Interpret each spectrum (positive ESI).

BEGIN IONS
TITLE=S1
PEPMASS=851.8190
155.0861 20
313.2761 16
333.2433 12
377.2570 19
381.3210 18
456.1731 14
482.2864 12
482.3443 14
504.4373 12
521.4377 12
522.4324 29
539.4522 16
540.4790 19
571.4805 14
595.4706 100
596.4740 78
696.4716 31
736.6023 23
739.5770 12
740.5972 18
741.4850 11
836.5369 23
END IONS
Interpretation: Ion formula probably C53H107N2O5+. Retention 6.4 min.

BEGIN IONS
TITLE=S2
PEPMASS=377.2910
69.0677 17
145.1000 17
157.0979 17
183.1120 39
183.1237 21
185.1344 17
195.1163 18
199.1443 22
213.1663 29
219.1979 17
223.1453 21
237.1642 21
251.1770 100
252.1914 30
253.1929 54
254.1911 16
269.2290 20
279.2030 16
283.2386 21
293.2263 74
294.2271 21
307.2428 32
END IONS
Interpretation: By mass alone: 157.0979 C7H13N2O2+. Retention 6.4 min.

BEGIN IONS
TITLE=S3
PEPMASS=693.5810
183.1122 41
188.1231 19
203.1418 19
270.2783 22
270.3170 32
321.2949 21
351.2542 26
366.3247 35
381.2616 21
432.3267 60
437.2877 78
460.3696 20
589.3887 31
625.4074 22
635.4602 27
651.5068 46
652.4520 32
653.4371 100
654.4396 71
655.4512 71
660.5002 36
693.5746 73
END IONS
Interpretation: No annotation. Retention 6.4 min.

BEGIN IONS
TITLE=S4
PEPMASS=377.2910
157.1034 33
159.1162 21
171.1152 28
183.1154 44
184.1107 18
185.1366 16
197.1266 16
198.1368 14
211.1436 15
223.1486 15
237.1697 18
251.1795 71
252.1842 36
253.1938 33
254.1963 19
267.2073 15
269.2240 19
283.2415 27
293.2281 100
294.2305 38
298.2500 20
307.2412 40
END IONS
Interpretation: Unknown. Retention 6.4 min.

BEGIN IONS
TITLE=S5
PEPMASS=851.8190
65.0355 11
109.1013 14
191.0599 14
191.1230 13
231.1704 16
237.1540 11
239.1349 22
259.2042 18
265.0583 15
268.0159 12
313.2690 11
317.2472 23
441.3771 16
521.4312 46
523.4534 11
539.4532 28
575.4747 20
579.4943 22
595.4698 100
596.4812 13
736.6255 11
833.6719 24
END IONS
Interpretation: Ion formula probably C53H107N2O5+. Retention 6.4 min.

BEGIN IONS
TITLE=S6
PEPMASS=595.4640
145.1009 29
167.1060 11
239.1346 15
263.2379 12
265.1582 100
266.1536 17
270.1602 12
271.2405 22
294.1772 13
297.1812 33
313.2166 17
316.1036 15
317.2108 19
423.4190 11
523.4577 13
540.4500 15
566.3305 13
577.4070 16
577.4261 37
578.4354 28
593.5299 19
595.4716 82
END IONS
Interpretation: Neutral losses: NH3 to 578.4354. By mass alone: 145.1009 C11H13+. Retention 6.4 min.

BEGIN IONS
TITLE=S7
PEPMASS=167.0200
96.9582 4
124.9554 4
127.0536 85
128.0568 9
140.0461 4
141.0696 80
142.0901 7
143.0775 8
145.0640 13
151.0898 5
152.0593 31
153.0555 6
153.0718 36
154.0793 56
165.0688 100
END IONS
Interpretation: Unassigned. Retention 6.4 min.

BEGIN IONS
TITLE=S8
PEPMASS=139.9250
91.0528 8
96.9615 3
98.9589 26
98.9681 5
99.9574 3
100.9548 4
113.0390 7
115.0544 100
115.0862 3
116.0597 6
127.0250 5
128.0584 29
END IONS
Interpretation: Not annotated. Retention 6.4 min.

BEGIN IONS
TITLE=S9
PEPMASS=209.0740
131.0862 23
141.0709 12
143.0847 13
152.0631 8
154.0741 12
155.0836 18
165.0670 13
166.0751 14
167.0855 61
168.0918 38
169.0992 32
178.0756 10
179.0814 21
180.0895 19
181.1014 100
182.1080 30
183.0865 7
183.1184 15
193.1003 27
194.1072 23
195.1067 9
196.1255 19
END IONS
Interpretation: By mass alone: 131.0862 C10H11+. Retention 6.4 min.

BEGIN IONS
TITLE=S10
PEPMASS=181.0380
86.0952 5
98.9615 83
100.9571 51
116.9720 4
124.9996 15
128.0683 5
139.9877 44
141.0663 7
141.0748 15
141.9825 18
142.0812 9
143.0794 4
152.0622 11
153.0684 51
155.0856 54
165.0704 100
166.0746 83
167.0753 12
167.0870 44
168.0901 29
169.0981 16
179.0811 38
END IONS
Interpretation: No confident match or formula. Retention 6.5 min.

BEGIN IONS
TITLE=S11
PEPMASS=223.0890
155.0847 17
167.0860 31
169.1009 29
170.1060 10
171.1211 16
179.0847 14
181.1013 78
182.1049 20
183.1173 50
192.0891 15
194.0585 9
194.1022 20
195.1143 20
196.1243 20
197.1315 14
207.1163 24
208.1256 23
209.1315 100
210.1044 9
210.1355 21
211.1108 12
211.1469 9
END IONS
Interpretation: No confident match or formula. Retention 6.5 min.

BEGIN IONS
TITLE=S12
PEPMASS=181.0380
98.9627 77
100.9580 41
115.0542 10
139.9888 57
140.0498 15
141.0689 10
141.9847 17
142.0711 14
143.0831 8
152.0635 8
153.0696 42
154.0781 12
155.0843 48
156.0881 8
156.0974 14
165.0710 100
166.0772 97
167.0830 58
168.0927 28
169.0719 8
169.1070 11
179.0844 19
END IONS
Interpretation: Unassigned. Retention 6.5 min.

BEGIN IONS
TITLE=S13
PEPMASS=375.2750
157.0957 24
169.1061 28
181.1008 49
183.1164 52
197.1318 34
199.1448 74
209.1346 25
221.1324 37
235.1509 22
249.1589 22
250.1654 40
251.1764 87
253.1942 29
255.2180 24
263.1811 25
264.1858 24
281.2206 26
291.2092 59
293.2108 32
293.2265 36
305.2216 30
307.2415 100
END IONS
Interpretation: No confident match or formula. Retention 6.5 min.

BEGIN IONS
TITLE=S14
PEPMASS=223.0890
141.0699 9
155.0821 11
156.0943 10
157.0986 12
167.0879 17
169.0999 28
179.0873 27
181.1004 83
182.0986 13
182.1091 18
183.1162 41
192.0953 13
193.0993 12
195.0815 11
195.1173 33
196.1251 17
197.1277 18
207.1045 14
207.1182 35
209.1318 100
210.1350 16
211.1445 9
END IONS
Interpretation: Unassigned. Retention 6.5 min.

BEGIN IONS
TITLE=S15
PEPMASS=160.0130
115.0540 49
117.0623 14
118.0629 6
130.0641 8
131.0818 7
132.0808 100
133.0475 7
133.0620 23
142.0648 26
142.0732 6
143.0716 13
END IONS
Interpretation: Not annotated. Retention 6.5 min.

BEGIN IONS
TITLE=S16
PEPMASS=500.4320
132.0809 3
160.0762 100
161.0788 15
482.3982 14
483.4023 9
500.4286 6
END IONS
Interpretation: Tentative formulas, best first: C29H58NO5+, score 0.75. The first would be C29H54O5 as [M+NH4]+. Retention 6.5 min.

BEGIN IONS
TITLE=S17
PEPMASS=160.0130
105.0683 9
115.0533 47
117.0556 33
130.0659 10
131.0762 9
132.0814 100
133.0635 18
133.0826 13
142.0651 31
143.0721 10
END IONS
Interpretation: No annotation. Retention 6.5 min.

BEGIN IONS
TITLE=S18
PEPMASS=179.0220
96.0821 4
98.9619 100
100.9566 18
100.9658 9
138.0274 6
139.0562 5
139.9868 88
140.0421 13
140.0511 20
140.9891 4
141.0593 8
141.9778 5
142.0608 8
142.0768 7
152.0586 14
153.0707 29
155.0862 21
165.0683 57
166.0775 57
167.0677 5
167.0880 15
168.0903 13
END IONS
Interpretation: No confident match or formula. Retention 6.5 min.

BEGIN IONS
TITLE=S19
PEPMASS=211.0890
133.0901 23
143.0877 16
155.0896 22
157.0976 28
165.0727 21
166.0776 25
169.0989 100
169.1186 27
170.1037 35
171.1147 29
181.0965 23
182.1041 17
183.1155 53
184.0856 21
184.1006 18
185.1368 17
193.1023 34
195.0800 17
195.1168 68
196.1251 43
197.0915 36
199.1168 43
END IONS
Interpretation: Not annotated. Retention 6.5 min.

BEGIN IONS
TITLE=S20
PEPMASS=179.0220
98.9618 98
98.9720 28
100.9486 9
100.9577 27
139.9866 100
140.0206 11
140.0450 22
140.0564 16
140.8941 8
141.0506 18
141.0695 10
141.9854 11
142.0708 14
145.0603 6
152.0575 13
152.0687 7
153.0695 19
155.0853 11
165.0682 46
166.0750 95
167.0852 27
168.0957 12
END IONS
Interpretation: Unassigned. Retention 6.6 min.

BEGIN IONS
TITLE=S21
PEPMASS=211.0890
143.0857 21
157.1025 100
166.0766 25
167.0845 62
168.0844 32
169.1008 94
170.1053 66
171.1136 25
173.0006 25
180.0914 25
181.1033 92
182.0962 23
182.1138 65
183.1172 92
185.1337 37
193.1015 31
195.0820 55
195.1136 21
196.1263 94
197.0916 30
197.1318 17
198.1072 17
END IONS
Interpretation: No confident match or formula. Retention 6.6 min.

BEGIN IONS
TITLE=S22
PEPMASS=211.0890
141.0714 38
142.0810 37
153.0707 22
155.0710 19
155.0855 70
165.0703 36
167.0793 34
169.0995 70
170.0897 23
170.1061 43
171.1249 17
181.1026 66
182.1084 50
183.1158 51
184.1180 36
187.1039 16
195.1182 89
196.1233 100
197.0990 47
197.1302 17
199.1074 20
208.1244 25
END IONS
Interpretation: Not annotated. Retention 6.6 min.

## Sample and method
Mass spectrometer: Xevo TQ MS
Run type: blank
Data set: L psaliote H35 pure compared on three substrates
Keywords: Hyperparasite fungi
MassIVE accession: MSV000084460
